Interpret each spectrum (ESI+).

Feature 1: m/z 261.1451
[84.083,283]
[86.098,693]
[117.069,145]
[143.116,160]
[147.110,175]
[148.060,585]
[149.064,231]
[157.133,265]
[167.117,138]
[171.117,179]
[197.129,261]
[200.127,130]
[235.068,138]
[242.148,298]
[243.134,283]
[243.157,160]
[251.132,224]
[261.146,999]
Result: Composition C11H21N2O5+; not identified further. A better scan would help confirm this. RT = 0.6 min

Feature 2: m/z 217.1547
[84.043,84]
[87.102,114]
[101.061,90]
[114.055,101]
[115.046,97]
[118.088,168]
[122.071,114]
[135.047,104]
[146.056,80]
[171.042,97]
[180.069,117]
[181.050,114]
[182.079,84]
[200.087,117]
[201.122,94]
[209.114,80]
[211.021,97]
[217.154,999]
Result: Ion formula probably C10H21N2O3+. A better scan would help confirm this. RT = 0.6 min

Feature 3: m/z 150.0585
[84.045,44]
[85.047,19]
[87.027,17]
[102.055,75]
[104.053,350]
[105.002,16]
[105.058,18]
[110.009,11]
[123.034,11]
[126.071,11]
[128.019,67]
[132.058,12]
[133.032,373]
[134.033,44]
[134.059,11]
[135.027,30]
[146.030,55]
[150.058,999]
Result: [M+H]+ of C5H11NO2S, probably Methionine, CSCCC(N)C(=O)O. Class: Carboxylic acids and derivatives. (p = 0.89). RT = 0.3 min.
Chance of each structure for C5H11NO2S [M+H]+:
- Methionine, CSCCC(N)C(=O)O (0.89)
- none of these (0.11)
Annotated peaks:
- 84.045 = C4H6NO+ (CH6OS lost)
- 87.027 = C4H7S+ (CH5NO2 lost)
- 102.055 = C4H8NO2+ (CH4S lost)
- 104.053 = C4H10NS+ (CH2O2 lost)
- 105.002 = C3H5O2S+ (C2H7N lost)
- 133.032 = C5H9O2S+ (NH3 lost)
- 150.058 = C5H12NO2S+ precursor

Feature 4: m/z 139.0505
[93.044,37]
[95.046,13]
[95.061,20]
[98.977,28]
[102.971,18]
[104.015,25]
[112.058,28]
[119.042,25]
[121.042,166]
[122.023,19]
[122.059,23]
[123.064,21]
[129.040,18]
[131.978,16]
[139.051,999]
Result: Ion C6H7N2O2+, likely [M+H]+ of C6H6N2O2; structure open. RT = 0.4 min

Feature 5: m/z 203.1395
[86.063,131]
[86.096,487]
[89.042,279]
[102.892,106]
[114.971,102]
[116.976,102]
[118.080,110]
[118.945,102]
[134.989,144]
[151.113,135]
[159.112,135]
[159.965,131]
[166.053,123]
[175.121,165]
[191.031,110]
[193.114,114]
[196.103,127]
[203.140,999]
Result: Ion formula probably C9H19N2O3+. RT = 0.5 min

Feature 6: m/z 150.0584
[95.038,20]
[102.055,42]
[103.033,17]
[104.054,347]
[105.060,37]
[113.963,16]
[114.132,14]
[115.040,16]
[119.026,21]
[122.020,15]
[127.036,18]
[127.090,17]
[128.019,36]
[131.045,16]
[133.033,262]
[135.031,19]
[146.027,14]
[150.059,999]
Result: [M+H]+ of C5H11NO2S, probably Methionine, CSCCC(N)C(=O)O. A better scan would help confirm this. (p = 0.85). RT = 0.4 min.
Chance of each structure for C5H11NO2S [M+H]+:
- Methionine, CSCCC(N)C(=O)O (0.85)
- none of these (0.15)
Annotated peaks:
- 102.055 = C4H8NO2+ (CH4S lost)
- 104.054 = C4H10NS+ (CH2O2 lost)
- 133.033 = C5H9O2S+ (NH3 lost)
- 150.059 = C5H12NO2S+ precursor

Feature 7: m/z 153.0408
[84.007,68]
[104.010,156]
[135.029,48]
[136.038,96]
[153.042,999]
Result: Ion C5H5N4O2+, likely [M+H]+ of C5H4N4O2; structure open. (p = 0.92). RT = 0.5 min.
Chance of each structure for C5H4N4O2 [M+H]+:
- 3-hydroxy-7H-purin-6-one, O=c1ncn(O)c2nc[nH]c12 (0.10)
- 3-oxido-3,9-dihydropurin-3-ium-6-one, O=C1N=C[NH+]([O-])c2[nH]cnc21 (0.06)
- 7-oxido-1,7-dihydropurin-7-ium-6-one, O=c1[nH]cnc2c1[NH+]([O-])C=N2 (0.06)
- none of these (0.78)
Annotated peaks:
- 135.029 = C5H3N4O+ (H2O lost)
- 153.042 = C5H5N4O2+ precursor

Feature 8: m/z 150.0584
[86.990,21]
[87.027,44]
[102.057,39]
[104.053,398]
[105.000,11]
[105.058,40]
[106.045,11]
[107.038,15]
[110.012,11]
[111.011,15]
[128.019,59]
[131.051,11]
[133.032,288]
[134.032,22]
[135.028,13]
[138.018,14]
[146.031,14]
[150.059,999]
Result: [M+H]+ of C5H11NO2S, probably Methionine, CSCCC(N)C(=O)O. Class: Carboxylic acids and derivatives. A better scan would help confirm this. (p = 0.85). RT = 0.4 min.
Chance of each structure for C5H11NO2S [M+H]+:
- Methionine, CSCCC(N)C(=O)O (0.85)
- none of these (0.15)
Annotated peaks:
- 86.990 = C3H3OS+ (C2H9NO lost)
- 87.027 = C4H7S+ (CH5NO2 lost)
- 104.053 = C4H10NS+ (CH2O2 lost)
- 133.032 = C5H9O2S+ (NH3 lost)

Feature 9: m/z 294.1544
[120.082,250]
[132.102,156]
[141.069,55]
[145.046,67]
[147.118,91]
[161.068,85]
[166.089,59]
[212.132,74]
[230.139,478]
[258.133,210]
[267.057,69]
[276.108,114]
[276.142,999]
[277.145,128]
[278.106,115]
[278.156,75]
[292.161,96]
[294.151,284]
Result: Ion C12H24NO7+, likely [M+H]+ of C12H23NO7; structure open. (p = 0.83). RT = 0.4 min.
Annotated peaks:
- 120.082 = C8H10N+ (C4H14O7 lost)
- 132.102 = C6H14NO2+ (C6H10O5 lost)
- 141.069 = C11H9+ (CH15NO7 lost)
- 147.118 = C11H15+ (CH9NO7 lost)
- 230.139 = C11H20NO4+ (CH2O2 + H2O lost)
- 258.133 = C12H20NO5+ (2 H2O lost)
- 276.142 = C12H22NO6+ (H2O lost)

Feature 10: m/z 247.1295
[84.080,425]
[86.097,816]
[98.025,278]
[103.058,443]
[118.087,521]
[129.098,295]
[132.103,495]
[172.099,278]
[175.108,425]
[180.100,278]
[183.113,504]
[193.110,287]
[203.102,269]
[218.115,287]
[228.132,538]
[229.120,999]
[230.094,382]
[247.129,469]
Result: Ion formula probably C10H19N2O5+. A better scan would help confirm this. RT = 0.4 min

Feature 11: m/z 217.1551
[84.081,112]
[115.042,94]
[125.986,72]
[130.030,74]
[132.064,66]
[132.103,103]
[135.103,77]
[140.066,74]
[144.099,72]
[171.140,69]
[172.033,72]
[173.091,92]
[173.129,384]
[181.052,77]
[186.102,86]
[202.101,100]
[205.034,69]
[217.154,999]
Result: Ion formula probably C10H21N2O3+. A better scan would help confirm this. RT = 0.6 min

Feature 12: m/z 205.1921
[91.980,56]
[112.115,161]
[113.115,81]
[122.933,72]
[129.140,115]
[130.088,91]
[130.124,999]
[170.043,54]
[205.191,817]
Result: Small ions: 130.124 C7H16NO+, 129.140 C7H17N2+. Ranked ion formulas (unconfirmed): C10H25N2O2+, score 0.16. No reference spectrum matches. RT = 0.3 min

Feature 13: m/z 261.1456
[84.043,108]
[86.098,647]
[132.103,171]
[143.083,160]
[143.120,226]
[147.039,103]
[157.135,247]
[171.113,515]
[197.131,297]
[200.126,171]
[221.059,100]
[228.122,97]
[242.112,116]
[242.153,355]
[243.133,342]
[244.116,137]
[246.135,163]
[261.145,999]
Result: Ion formula probably C11H21N2O5+. A better scan would help confirm this. RT = 0.6 min

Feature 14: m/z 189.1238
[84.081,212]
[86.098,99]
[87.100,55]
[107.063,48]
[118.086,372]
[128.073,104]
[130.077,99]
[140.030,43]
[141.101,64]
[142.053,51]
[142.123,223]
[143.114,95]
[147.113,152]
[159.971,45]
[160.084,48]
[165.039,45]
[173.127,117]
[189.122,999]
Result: Ion C8H17N2O3+, likely [M+H]+ of C8H16N2O3; structure open. RT = 0.4 min

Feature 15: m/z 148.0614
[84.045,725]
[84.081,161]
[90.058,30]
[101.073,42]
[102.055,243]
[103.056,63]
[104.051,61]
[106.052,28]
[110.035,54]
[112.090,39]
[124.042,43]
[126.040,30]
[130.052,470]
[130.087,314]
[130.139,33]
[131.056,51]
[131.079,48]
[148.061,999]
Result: [M+H]+ of C5H9NO4, probably glutamic acid, NC(CCC(=O)O)C(=O)O. Class: Carboxylic acids and derivatives. A better scan would help confirm this. (p = 0.86). RT = 0.3 min.
Chance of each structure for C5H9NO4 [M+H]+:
- glutamic acid, NC(CCC(=O)O)C(=O)O (0.86)
- none of these (0.14)
Annotated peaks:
- 84.045 = C4H6NO+ (CH2O2 + H2O lost)
- 102.055 = C4H8NO2+ (CH2O2 lost)
- 148.061 = C5H10NO4+ precursor

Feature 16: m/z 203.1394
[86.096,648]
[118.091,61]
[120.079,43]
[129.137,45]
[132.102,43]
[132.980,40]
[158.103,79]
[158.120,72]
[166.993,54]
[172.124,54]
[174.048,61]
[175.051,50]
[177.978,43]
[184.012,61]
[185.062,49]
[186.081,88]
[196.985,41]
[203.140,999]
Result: Ion C9H19N2O3+, likely [M+H]+ of C9H18N2O3; structure open. Class: Carboxylic acids and derivatives. (p = 0.88). RT = 0.5 min.
Annotated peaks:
- 86.096 = C5H12N+ (C4H7NO3 lost)
- 132.102 = C6H14NO2+ (C3H5NO lost)
- 203.140 = C9H19N2O3+ precursor

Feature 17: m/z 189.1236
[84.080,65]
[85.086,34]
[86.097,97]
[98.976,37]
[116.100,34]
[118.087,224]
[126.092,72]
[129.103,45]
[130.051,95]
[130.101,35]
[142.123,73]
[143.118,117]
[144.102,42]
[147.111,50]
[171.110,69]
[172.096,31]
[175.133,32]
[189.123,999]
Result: Ion C8H17N2O3+, likely [M+H]+ of C8H16N2O3; structure open. (p = 0.85). RT = 0.3 min.
Chance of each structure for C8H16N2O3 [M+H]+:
- 2-(3-aminopropanoylamino)-3-methylbutanoic acid, CC(C)C(NC(=O)CCN)C(=O)O (0.20)
- none of these (0.80)
Annotated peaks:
- 84.080 = C5H10N+ (C3H7NO3 lost)
- 86.097 = C5H12N+ (C3H5NO3 lost)
- 118.087 = C5H12NO2+ (C3H5NO lost)
- 126.092 = C7H12NO+ (CH5NO2 lost)
- 129.103 = C6H13N2O+ (C2H4O2 lost)
- 130.051 = C5H8NO3+ (C3H9N lost)
- 143.118 = C7H15N2O+ (CH2O2 lost)
- 144.102 = C7H14NO2+ (CH3NO lost)
- 189.123 = C8H17N2O3+ precursor

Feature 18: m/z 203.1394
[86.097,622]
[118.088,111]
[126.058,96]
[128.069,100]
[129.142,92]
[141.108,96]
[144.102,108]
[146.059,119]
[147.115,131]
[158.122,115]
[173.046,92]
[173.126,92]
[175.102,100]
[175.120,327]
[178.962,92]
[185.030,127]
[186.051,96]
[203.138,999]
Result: Ion C9H19N2O3+, likely [M+H]+ of C9H18N2O3; structure open. RT = 0.5 min

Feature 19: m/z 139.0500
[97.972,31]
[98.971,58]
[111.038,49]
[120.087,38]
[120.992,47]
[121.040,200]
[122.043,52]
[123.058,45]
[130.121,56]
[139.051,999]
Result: Ion C6H7N2O2+, likely [M+H]+ of C6H6N2O2; structure open. RT = 0.4 min

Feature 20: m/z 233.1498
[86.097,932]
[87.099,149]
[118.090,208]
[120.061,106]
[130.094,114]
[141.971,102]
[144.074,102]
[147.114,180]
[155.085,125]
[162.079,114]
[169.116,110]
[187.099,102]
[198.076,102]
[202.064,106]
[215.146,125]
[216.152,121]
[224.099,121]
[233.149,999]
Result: Ion C10H21N2O4+, likely [M+H]+ of C10H20N2O4; structure open. RT = 0.5 min

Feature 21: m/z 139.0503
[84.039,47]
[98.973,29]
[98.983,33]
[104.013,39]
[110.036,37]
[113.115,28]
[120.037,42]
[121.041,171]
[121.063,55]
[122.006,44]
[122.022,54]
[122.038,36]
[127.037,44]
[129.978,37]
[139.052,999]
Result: Ion C6H7N2O2+, likely [M+H]+ of C6H6N2O2; structure open. RT = 0.4 min

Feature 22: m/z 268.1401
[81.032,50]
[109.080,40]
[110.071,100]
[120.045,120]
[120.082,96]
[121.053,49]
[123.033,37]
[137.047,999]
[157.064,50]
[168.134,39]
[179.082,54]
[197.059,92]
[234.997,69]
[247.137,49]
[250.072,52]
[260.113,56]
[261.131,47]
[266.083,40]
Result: Ion formula probably C11H18N5O3+. (p = 0.55). RT = 0.5 min.
Annotated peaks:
- 110.071 = C5H8N3+ (C6H10N2O3 lost)
- 120.045 = C7H6NO+ (C4H12N4O2 lost)
- 120.082 = C8H10N+ (C3H8N4O3 lost)
- 137.047 = C5H5N4O+ (C6H13NO2 lost)
- 179.082 = C9H11N2O2+ (C2H7N3O lost)

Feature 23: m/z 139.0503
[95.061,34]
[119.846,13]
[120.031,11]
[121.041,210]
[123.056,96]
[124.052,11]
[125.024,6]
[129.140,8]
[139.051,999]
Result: [M+H]+ of C6H6N2O2, probably Urocanic acid, O=C(O)C=Cc1cnc[nH]1. Class: Azoles. (p = 0.87). RT = 0.3 min.
Chance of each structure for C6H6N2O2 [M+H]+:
- Urocanic acid, O=C(O)C=Cc1cnc[nH]1 (0.87)
- none of these (0.13)
Annotated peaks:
- 95.061 = C5H7N2+ (CO2 lost)
- 121.041 = C6H5N2O+ (H2O lost)
- 139.051 = C6H7N2O2+ precursor

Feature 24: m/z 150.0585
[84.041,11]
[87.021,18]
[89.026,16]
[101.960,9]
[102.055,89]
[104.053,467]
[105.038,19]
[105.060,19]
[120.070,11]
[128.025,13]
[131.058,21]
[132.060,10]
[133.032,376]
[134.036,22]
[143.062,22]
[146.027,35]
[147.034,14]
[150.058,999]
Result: [M+H]+ of C5H11NO2S, probably Methionine, CSCCC(N)C(=O)O. Class: Carboxylic acids and derivatives. (p = 0.89). RT = 0.4 min.
Chance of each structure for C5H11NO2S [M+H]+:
- Methionine, CSCCC(N)C(=O)O (0.89)
- none of these (0.11)
Annotated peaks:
- 102.055 = C4H8NO2+ (CH4S lost)
- 104.053 = C4H10NS+ (CH2O2 lost)
- 105.038 = C4H9OS+ (CH3NO lost)
- 133.032 = C5H9O2S+ (NH3 lost)
- 150.058 = C5H12NO2S+ precursor

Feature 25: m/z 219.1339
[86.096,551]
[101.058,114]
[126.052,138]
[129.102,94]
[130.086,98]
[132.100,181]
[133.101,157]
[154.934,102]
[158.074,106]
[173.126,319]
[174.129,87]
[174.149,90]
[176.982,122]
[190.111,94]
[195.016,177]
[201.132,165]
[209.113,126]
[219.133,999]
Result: Ion C9H19N2O4+, likely [M+H]+ of C9H18N2O4; structure open. RT = 0.4 min

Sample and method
Source: Mus musculus
Mass spectrometer: Bruker impact HD (Q-TOF)
Preparation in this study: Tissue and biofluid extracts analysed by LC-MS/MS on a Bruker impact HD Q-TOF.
Treatment: poly(I:C) (maternal immune stimulation)
Time: embryonic day 17.5
Study: Maternal and fetal metabolites during MIA (mouse) E17.5
